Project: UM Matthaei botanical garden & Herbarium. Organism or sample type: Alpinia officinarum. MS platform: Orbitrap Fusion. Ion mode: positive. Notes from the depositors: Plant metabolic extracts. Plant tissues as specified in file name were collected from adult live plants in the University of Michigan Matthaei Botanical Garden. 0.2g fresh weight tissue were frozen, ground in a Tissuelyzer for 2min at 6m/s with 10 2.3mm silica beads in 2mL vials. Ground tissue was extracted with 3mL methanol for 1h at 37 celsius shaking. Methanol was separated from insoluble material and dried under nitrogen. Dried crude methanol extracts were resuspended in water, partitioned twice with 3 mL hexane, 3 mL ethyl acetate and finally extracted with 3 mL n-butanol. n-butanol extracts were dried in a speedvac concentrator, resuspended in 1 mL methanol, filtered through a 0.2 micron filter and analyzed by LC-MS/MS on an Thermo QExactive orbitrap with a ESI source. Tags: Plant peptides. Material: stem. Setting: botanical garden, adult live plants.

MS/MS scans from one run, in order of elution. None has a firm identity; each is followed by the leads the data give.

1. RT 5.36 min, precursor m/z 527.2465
245.0624 45 C8H14NaO7+
261.1829 22
279.1925 62 C15H28NaO3+
289.0523 102 C9H14NaO9+
423.2334 21
441.2452 89 C21H38NaO8+ (loss of C3H2O3)
465.2442 22
483.2556 645 C23H40NaO9+ (loss of CO2)
527.2453 999 precursor
Interpretation: Ion C24H40NaO11+, likely [M+Na]+ of C24H40O11; structure open.

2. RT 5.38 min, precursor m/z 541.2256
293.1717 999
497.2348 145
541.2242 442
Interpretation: Ion formula probably C26H37O12+. A better scan would help confirm this. Much of the strong signal is not assigned to this ion.

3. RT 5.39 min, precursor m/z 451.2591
84.0812 215 C5H10N+
98.0967 205 C6H12N+
103.0545 41 C8H7+
127.1229 37
131.0490 999 C9H7O+
163.0751 901 C10H11O2+
289.1904 275 C17H25N2O2+ (loss of C10H10O2)
451.2622 35 precursor
Interpretation: Ion formula probably C27H35N2O4+.

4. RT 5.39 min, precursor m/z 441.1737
50.9155 35
67.9882 38
109.0286 81 C6H5O2+
125.0957 66 C8H13O+
127.0391 85 C6H7O3+
182.1528 48
189.1113 53 C9H17O4+
293.0082 48
337.2026 78
337.2362 58
355.1723 73 C16H28NaO7+ (loss of C3H2O3)
397.1820 644 C18H30NaO8+ (loss of CO2)
441.1725 999 precursor
Interpretation: Ion C19H30NaO10+, likely [M+Na]+ of C19H30O10; structure open. A better scan would help confirm this.
Ranked candidates for C19H30O10 [M+Na]+: 0.14 CC(C)C1=CC(OC2OC(COC(=O)CC(=O)O)C(O)C(O)C2O)C(C)(O)CC1 | 0.04 C=CC(C)(O)CCC=C(C)COC1OC(COC(=O)CC(=O)O)C(O)C(O)C1O (in silico) | 0.82 other

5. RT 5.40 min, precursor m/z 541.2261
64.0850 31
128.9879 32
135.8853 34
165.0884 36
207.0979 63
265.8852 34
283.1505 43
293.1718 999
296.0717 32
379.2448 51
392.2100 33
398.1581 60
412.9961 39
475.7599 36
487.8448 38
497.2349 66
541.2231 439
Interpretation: Ion formula probably C26H37O12+. A better scan would help confirm this. Much of the strong signal is not assigned to this ion.

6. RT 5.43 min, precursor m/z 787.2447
71.0498 54 C4H7O+
85.0288 112 C4H5O2+
329.0648 593 C17H13O7+
479.1328 999 C26H23O9+
Interpretation: Ion C38H43O18+, likely [M+H]+ of C38H42O18; structure open.

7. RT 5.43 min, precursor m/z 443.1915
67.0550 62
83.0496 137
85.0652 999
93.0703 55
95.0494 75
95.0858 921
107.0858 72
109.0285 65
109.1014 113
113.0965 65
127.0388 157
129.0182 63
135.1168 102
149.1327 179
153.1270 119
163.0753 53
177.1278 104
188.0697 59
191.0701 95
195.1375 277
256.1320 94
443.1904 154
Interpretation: Candidate ion formulas, none certain: C21H31O10+ 0.63; C22H27N4O6+ 0.37. If right, neutral C21H30O10, [M+H]+. Under C21H31O10+: peaks explained: 195.1375 C12H19O2+, 191.0701 C11H11O3+, 177.1278 C12H17O+, 163.0753 C10H11O2+, 153.1270 C10H17O+, 149.1327 C11H17+, 135.1168 C10H15+, 129.0182 C5H5O4+, 127.0388 C6H7O3+, 113.0965 C7H13O+, 109.1014 C8H13+, 109.0285 C6H5O2+, 107.0858 C8H11+, 95.0858 C7H11+, 95.0494 C6H7O+, 93.0703 C7H9+, 85.0652 C5H9O+, 83.0496 C5H7O+, 67.0550 C5H7+.

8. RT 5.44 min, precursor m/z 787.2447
71.0497 43 C4H7O+
85.0288 115 C4H5O2+
329.0648 349 C17H13O7+
355.0811 90 C19H15O7+
479.1327 999 C26H23O9+
Interpretation: Ion C38H43O18+, likely [M+H]+ of C38H42O18; structure open.

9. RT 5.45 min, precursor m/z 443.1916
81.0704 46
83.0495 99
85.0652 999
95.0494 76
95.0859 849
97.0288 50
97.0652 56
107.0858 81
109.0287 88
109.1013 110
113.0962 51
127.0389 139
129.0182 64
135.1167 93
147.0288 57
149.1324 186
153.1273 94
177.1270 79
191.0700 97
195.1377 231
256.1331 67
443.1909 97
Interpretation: Candidate ion formulas, none certain: C21H31O10+ 0.58; C22H27N4O6+ 0.42. If right, neutral C21H30O10, [M+H]+. Under C21H31O10+: fragment formulas: 195.1377 C12H19O2+, 191.0700 C11H11O3+, 177.1270 C12H17O+, 153.1273 C10H17O+, 149.1324 C11H17+, 147.0288 C5H7O5+, 135.1167 C10H15+, 129.0182 C5H5O4+, 127.0389 C6H7O3+, 113.0962 C7H13O+, 109.1013 C8H13+, 109.0287 C6H5O2+, 107.0858 C8H11+, 97.0652 C6H9O+, 97.0288 C5H5O2+, 95.0859 C7H11+, 95.0494 C6H7O+, 85.0652 C5H9O+, 83.0495 C5H7O+, 81.0704 C6H9+.

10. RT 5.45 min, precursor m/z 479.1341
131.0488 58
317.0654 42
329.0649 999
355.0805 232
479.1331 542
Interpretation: Candidate ion formulas, none certain: C26H23O9+ 0.47.

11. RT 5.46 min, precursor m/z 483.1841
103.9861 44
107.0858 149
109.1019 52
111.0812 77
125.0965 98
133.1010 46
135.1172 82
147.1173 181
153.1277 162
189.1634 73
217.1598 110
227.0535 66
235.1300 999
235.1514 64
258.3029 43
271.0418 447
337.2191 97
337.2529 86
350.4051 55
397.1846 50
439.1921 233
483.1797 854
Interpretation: Candidate ion formulas, none certain: C21H32NaO11+ 0.09. By mass alone: 153.1277 C10H17O+, 147.1173 C11H15+, 135.1172 C10H15+, 125.0965 C8H13O+, 107.0858 C8H11+.

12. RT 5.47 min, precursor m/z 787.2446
71.0498 51 C4H7O+
85.0288 87 C4H5O2+
329.0651 182 C17H13O7+
355.0807 122 C19H15O7+
479.1330 999 C26H23O9+
Interpretation: Ion C38H43O18+, likely [M+H]+ of C38H42O18; structure open.

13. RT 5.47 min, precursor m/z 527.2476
85.0291 18 C4H5O2+
118.0622 18
131.0491 78 C9H7O+
143.1064 20 C8H15O2+
163.0750 62 C10H11O2+
203.0812 34
245.0629 56 C8H14NaO7+
261.1820 49 C15H26NaO2+
279.1920 67 C15H28NaO3+
289.0527 90 C9H14NaO9+
441.2433 84
465.2438 98
483.2557 402 C23H40NaO9+ (loss of CO2)
509.2338 281 C24H38NaO10+ (loss of H2O)
509.2960 26
527.2453 999 precursor
Interpretation: Ion C24H40NaO11+, likely [M+Na]+ of C24H40O11; structure open.

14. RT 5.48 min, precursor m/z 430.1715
55.0186 40
69.0341 116 C4H5O+
73.0289 64 C3H5O2+
81.0339 84 C5H5O+
85.0288 798 C4H5O2+
87.0081 111 C3H3O3+
97.0287 275 C5H5O2+
99.0443 153 C5H7O2+
105.0184 414 C3H5O4+
108.0446 106
109.0286 324 C6H5O2+
126.0549 63
127.0389 999 C6H7O3+
129.0183 34
145.0494 574 C6H9O4+
147.0286 70 C5H7O5+
159.0286 373 C6H7O5+
189.0905 50 C12H13O2+
213.0389 50 C9H9O6+
230.0654 46 C9H12NO6+
231.0496 218 C9H11O7+ (loss of C10H17NO3)
248.0759 56 C9H14NO7+ (loss of C10H14O3)
Interpretation: [M+NH4]+ of C19H24O10; a weak lead is C=CCc1ccc(OC2OC(COC(=O)CC(=O)O)C(O)C(O)C2O)c(OC)c1 or something close to it.
Ranked candidates for C19H24O10 [M+NH4]+: 0.26 C=CCc1ccc(OC2OC(COC(=O)CC(=O)O)C(O)C(O)C2O)c(OC)c1 | 0.74 other

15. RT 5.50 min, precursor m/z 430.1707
55.0186 37
69.0340 140 C4H5O+
73.0290 71 C3H5O2+
81.0340 72 C5H5O+
85.0288 865 C4H5O2+
87.0082 97 C3H3O3+
97.0288 286 C5H5O2+
99.0444 151 C5H7O2+
105.0185 423 C3H5O4+
108.0445 129
109.0285 354 C6H5O2+
126.0548 49
127.0389 999 C6H7O3+
137.0596 43 C8H9O2+
145.0493 585 C6H9O4+
147.0288 66 C5H7O5+
159.0285 336 C6H7O5+
189.0907 59 C12H13O2+
213.0383 45
230.0656 55 C9H12NO6+
231.0493 225 C9H11O7+ (loss of C10H17NO3)
248.0766 58 C9H14NO7+ (loss of C10H14O3)
Interpretation: [M+NH4]+ of C19H24O10; a weak lead is C=CCc1ccc(OC2OC(COC(=O)CC(=O)O)C(O)C(O)C2O)c(OC)c1 or something close to it.
Ranked candidates for C19H24O10 [M+NH4]+: 0.26 C=CCc1ccc(OC2OC(COC(=O)CC(=O)O)C(O)C(O)C2O)c(OC)c1 | 0.74 other

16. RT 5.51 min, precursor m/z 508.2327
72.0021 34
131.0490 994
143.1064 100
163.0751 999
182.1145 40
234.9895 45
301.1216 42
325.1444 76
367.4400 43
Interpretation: Candidate ion formulas, none certain: C29H34NO7+ 0.84. If right, neutral C29H33NO7, [M+H]+. Under C29H34NO7+: fragments: 325.1444 C20H21O4+, 301.1216 C21H17O2+, 163.0751 C10H11O2+, 143.1064 C8H15O2+, 131.0490 C9H7O+.

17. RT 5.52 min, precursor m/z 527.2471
131.0489 70 C9H7O+
137.0593 33 C8H9O2+
279.1919 75
289.0510 101
337.1847 55 C15H29O8+ (loss of C9H11NaO3)
423.2386 42 C23H35O7+ (loss of CH5NaO4)
441.2419 49
465.2469 89 C23H38NaO8+ (loss of CH2O3)
483.2557 481 C23H40NaO9+ (loss of CO2)
488.2114 38
509.2291 170
527.2449 999 precursor
Interpretation: Ion C24H40NaO11+, likely [M+Na]+ of C24H40O11; structure open.

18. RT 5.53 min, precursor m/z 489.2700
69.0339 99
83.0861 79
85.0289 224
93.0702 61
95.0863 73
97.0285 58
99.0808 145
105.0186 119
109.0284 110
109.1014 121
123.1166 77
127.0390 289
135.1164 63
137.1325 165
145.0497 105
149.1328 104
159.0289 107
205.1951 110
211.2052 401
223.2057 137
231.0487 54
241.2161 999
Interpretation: Candidate ion formulas, none certain: C24H41O10+ 0.36. By mass alone: 159.0289 C6H7O5+, 149.1328 C11H17+, 145.0497 C6H9O4+, 137.1325 C10H17+, 135.1164 C10H15+, 127.0390 C6H7O3+, 123.1166 C9H15+, 109.1014 C8H13+, 109.0284 C6H5O2+, 105.0186 C3H5O4+, 99.0808 C6H11O+, 97.0285 C5H5O2+, 93.0702 C7H9+, 85.0289 C4H5O2+, 83.0861 C6H11+, 69.0339 C4H5O+.

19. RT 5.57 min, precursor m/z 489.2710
50.0664 51
50.9003 50
59.9378 57
85.0290 147 C4H5O2+
85.0652 104 C5H9O+
95.0858 110 C7H11+
98.1190 60
99.0807 112 C6H11O+
104.9044 64
105.0181 108 C3H5O4+
109.1015 186 C8H13+
123.1167 127 C9H15+
127.0390 244 C6H7O3+
127.1120 60 C8H15O+
137.1324 98 C10H17+
149.1330 78 C11H17+
153.1269 85 C10H17O+
205.1956 170 C15H25+
211.2054 287 C14H27O+
241.2155 999 C15H29O2+
Interpretation: Ion formula probably C28H38N2NaO4+. This ion alone may not settle the call.

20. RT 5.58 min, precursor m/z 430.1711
55.0186 46 C3H3O+
69.0341 115 C4H5O+
73.0289 56 C3H5O2+
81.0339 101 C5H5O+
85.0288 795 C4H5O2+
87.0081 98 C3H3O3+
97.0287 368 C5H5O2+
99.0444 150 C5H7O2+
105.0185 426 C3H5O4+
108.0447 61
109.0285 315 C6H5O2+
126.0550 62
127.0389 999 C6H7O3+
137.0597 78 C8H9O2+
145.0494 634 C6H9O4+
147.0285 65 C5H7O5+
159.0285 337 C6H7O5+
165.0908 171 C10H13O2+
189.0906 54 C12H13O2+
230.0658 44 C9H12NO6+
231.0499 196 C9H11O7+ (loss of C10H17NO3)
248.0757 51 C9H14NO7+ (loss of C10H14O3)
Interpretation: [M+NH4]+ of C19H24O10; a weak lead is C=CCc1ccc(OC2OC(COC(=O)CC(=O)O)C(O)C(O)C2O)c(OC)c1 or something close to it.
Ranked candidates for C19H24O10 [M+NH4]+: 0.26 C=CCc1ccc(OC2OC(COC(=O)CC(=O)O)C(O)C(O)C2O)c(OC)c1 | 0.74 other

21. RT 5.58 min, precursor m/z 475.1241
61.0289 48 C2H5O2+
91.0546 999 C7H7+
99.9881 49
100.8647 43
100.9377 46
102.8913 47
122.9446 51
143.1066 49 C8H15O2+
176.1787 55
191.0337 61 C10H7O4+
233.0443 130 C12H9O5+
293.0805 471 C18H13O4+ (loss of C5H10O7)
308.7644 45
311.0904 224 C18H15O5+ (loss of C5H8O6)
317.0800 85 C20H13O4+ (loss of C3H10O7)
323.0893 103
335.0912 619 C20H15O5+ (loss of C3H8O6)
348.2747 49
353.1020 161 C20H17O6+ (loss of C3H6O5)
421.0912 61 C23H17O8+ (loss of 3 H2O)
429.8932 51
439.0995 126
Interpretation: Ion formula probably C23H23O11+.

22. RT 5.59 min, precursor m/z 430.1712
55.0186 62 C3H3O+
69.0340 144 C4H5O+
73.0290 46 C3H5O2+
81.0340 105 C5H5O+
85.0288 846 C4H5O2+
87.0082 78 C3H3O3+
97.0287 449 C5H5O2+
99.0444 159 C5H7O2+
105.0184 411 C3H5O4+
108.0447 68
109.0285 311 C6H5O2+
127.0390 999 C6H7O3+
137.0595 110 C8H9O2+
145.0493 674 C6H9O4+
147.0287 44 C5H7O5+
159.0287 356 C6H7O5+
165.0909 164 C10H13O2+
177.0911 49 C11H13O2+
189.0908 91 C12H13O2+
213.0385 45 C9H9O6+
231.0496 243 C9H11O7+ (loss of C10H17NO3)
273.1118 43 C16H17O4+ (loss of C3H11NO6)
Interpretation: [M+NH4]+ of C19H24O10; a weak lead is C=CCc1ccc(OC2OC(COC(=O)CC(=O)O)C(O)C(O)C2O)c(OC)c1 or something close to it.
Ranked candidates for C19H24O10 [M+NH4]+: 0.26 C=CCc1ccc(OC2OC(COC(=O)CC(=O)O)C(O)C(O)C2O)c(OC)c1 | 0.74 other
